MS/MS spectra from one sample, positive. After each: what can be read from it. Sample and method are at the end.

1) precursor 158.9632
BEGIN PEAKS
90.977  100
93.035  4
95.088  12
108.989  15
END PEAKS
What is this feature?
Reads as salt cluster ion (C2H2O4Na3+). This scan alone may not settle the call. Estimated probability 0.95. Observed at 9.8 min.

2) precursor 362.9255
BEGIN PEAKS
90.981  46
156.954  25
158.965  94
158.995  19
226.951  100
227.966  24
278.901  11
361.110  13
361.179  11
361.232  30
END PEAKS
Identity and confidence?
Likely inorganic or metal-containing ion. Estimated probability 0.80. Observed at 9.8 min.

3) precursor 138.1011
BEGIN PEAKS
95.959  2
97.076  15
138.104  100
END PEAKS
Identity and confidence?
Best ion formula, uncertain: C7H12N3+. This scan alone may not settle the call. Estimated probability 0.86. Observed at 9.9 min.
Peak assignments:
97.076 = C5H9N2+
138.104 = C7H12N3+ (precursor)

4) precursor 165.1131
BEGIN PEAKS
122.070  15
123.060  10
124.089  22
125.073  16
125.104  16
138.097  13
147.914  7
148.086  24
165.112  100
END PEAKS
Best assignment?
Composition C8H13N4+; not identified further. This scan alone may not settle the call. Observed at 9.9 min.

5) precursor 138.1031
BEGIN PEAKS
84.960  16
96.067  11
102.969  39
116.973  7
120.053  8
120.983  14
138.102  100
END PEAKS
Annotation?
Ion C7H12N3+, likely [M+H]+ of C7H11N3; structure open. Observed at 10.0 min.

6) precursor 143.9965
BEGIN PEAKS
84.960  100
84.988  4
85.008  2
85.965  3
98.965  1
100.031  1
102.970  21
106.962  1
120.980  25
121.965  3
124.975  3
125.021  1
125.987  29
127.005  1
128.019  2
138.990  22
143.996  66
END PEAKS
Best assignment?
Likely inorganic or metal-containing ion. Estimated probability 0.80. Observed at 10.0 min.

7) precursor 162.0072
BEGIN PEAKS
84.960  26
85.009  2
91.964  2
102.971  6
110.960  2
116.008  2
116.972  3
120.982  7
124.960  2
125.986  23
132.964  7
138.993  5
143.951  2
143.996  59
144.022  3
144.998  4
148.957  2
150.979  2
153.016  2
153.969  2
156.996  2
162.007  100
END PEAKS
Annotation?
Likely inorganic or metal-containing ion. Estimated probability 0.80. Observed at 10.0 min.

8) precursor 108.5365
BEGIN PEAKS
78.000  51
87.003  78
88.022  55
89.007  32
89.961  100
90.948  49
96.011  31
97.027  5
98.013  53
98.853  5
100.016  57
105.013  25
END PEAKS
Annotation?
Likely inorganic or metal-containing ion. This scan alone may not settle the call. Estimated probability 0.76. Observed at 10.0 min.

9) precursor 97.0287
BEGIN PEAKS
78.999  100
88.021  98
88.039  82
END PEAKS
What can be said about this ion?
Best ion formula, uncertain: C5H5O2+. Observed at 10.0 min.

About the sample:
Source: Homo sapiens
MS platform: maXis
This injection: material: facial skin swab; extract: ethanol-water 1:1; method: C18 reverse phase, ESI positive, maXis; clinical group: healthy
Dataset: Shiseido skin samples
